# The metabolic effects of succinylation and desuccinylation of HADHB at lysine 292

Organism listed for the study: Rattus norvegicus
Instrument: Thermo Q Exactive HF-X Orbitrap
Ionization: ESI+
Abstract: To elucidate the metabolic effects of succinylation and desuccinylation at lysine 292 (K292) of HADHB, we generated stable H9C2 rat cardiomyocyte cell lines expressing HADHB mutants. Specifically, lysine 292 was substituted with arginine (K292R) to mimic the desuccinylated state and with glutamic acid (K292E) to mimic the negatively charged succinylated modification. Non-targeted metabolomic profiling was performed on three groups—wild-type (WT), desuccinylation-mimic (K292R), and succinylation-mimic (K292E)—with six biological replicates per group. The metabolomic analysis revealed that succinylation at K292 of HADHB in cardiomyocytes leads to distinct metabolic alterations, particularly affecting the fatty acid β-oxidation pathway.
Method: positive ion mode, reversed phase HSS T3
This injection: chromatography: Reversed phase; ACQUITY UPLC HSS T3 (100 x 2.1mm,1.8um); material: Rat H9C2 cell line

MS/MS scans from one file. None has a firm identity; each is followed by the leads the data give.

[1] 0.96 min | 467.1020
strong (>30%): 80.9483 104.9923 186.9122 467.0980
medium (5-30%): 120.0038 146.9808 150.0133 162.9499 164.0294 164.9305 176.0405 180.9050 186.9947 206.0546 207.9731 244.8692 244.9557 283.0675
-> Likely inorganic or metal-containing ion. Estimated probability 0.80.

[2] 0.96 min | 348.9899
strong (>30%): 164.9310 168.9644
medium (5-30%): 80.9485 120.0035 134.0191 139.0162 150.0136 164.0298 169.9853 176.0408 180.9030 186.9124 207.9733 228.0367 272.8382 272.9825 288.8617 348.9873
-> Best ion formula, uncertain: C9H18Cl3NaO4P+. This spectrum alone may not be enough to confirm it. Much of the strong signal is not assigned to this ion.

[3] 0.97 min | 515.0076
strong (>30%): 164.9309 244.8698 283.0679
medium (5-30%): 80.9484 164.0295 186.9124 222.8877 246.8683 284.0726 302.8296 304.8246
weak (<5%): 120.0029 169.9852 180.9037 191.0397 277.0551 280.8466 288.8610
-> Likely inorganic or metal-containing ion. Estimated probability 0.65.

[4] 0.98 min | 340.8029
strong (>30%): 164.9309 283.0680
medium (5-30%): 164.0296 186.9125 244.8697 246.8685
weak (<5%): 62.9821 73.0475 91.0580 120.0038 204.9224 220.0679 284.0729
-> Likely inorganic or metal-containing ion. Estimated probability 0.80.

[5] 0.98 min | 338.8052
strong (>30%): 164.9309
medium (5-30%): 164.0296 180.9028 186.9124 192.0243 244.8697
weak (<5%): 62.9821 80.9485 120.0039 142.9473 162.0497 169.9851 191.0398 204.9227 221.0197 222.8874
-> Likely inorganic or metal-containing ion. Estimated probability 0.80.

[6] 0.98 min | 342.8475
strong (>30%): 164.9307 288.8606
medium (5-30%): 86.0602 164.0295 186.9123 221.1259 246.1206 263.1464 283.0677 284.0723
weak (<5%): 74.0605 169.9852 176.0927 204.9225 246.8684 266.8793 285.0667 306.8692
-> Likely inorganic or metal-containing ion. Estimated probability 0.80.

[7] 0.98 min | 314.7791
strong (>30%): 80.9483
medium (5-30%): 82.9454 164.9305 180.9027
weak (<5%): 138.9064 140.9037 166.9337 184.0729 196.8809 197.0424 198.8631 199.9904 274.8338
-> Likely inorganic or metal-containing ion. Estimated probability 0.80.

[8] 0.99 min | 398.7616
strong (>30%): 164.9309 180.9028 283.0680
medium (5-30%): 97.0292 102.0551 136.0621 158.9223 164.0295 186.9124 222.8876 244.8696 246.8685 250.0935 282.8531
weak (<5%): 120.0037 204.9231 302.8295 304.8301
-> Likely inorganic or metal-containing ion. Estimated probability 0.80.

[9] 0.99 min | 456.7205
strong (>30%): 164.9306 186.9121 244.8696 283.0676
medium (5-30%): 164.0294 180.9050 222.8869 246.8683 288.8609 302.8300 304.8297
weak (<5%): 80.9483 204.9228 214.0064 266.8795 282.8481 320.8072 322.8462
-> Likely inorganic or metal-containing ion. Estimated probability 0.80.

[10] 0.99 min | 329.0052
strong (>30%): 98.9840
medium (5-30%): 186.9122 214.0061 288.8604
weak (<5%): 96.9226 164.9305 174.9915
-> Likely inorganic or metal-containing ion. Estimated probability 0.80.

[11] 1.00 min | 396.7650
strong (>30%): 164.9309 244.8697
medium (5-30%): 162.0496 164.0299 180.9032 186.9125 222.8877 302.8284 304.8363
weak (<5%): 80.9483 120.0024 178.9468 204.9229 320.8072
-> Likely inorganic or metal-containing ion. Estimated probability 0.80.

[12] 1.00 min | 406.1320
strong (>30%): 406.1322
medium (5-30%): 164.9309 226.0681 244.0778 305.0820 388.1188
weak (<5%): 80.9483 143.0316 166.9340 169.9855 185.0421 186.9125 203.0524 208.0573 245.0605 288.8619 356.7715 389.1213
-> Fragments: 185.0421 C6H10NaO5+, 143.0316 C4H8NaO4+. Composition C14H25NNaO11+; not identified further.

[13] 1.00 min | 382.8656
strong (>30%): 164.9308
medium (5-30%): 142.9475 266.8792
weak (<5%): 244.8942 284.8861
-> Likely inorganic or metal-containing ion. Estimated probability 0.80.

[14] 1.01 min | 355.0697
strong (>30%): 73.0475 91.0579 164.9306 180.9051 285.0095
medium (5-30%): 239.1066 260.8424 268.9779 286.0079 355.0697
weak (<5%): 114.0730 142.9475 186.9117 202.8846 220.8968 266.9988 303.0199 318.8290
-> Likely siloxane background ion. Estimated probability 0.95.

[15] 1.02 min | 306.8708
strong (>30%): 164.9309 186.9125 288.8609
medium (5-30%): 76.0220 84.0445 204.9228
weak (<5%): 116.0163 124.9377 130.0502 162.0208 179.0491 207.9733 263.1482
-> Neutral losses: H2O to 288.8609. Fragments with one fitting formula: 84.0445 C4H6NO+. Formula: undetermined. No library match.

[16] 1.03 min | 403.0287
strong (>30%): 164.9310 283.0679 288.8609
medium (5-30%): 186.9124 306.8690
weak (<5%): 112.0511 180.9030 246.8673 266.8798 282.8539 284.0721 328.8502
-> Likely inorganic or metal-containing ion. Estimated probability 0.80.

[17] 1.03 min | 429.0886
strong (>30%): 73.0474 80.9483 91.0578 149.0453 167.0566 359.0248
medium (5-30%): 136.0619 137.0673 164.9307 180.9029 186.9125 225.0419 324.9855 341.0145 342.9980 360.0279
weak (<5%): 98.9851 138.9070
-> Likely siloxane background ion. Estimated probability 0.95.

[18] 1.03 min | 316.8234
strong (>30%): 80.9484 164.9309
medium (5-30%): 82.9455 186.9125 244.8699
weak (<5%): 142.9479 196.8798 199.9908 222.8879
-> Likely inorganic or metal-containing ion. Estimated probability 0.80.

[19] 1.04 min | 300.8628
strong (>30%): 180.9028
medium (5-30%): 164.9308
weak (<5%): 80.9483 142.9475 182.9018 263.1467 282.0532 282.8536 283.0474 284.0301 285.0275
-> Likely inorganic or metal-containing ion. Estimated probability 0.80.

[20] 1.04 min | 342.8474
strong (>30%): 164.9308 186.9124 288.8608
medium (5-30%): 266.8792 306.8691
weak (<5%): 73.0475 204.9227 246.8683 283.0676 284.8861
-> Likely inorganic or metal-containing ion. Estimated probability 0.80.

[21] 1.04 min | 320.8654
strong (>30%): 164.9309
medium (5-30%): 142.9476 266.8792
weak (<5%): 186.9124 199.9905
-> Likely inorganic or metal-containing ion. Estimated probability 0.80.

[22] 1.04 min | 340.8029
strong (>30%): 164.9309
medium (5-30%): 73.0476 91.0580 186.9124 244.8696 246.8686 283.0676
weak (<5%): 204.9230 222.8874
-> Likely inorganic or metal-containing ion. Estimated probability 0.80.

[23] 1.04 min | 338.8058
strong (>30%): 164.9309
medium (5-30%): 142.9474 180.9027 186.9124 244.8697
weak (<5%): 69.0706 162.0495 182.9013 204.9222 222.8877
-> Likely inorganic or metal-containing ion. Estimated probability 0.80.

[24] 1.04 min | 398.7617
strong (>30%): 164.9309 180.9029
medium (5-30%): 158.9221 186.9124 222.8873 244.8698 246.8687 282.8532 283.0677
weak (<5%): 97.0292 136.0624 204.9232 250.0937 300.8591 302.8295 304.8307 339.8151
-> Likely inorganic or metal-containing ion. Estimated probability 0.80.

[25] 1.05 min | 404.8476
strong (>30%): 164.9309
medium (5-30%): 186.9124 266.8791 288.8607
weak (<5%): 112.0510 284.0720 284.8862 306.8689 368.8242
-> Likely inorganic or metal-containing ion. Estimated probability 0.80.
